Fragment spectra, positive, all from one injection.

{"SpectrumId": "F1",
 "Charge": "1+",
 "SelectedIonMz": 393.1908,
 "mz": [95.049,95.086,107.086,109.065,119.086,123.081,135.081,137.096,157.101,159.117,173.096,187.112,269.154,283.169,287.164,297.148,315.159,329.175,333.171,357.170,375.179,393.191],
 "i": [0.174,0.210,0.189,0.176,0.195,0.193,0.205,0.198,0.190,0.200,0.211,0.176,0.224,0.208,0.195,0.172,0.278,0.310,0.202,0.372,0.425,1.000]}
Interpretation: Neutral losses: 2 H2O to 357.170, C2H4O2 to 333.171, CH2O2 + H2O to 329.175. C21H29O7+; most likely C21H28O7 as [M+H]+. No structure assigned. Class: Prenol lipids. Confidence 0.86. Elutes at 7.4 min.

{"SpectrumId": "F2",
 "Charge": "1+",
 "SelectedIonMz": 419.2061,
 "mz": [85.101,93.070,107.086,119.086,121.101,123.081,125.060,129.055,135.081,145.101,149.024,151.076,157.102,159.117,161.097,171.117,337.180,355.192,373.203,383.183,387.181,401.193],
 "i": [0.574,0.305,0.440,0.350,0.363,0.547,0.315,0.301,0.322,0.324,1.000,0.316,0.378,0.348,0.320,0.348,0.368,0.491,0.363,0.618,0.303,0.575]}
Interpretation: Neutral losses: CH4O to 387.181. By mass alone: 123.081 C8H11O+, 107.086 C8H11+, 85.101 C6H13+. No confident formula. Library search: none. Elutes at 7.5 min.

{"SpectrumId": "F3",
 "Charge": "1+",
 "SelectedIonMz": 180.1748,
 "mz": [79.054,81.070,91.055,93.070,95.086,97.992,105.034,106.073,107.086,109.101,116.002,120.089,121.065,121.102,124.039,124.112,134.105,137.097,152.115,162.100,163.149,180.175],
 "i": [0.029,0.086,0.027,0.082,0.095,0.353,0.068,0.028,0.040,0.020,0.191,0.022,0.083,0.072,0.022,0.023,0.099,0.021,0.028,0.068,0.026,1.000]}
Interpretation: Neutral losses: C3H9N to 121.102. Fragments: 121.102 C9H13+, 107.086 C8H11+, 95.086 C7H11+, 93.070 C7H9+, 81.070 C6H9+, 79.054 C6H7+. The ion is C12H22N+. Possibly formed in the source. Elutes at 7.5 min.

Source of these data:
Source given for the study: environmental samples
Mass spectrometer: Q-Exactive
Preparation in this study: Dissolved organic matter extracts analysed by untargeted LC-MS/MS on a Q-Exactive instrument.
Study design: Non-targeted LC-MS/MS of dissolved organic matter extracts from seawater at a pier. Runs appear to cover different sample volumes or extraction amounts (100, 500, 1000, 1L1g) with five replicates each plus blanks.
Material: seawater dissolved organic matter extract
Method: Q-Exactive LC-MS/MS
Title: DOM Scripps Pier - 02162016
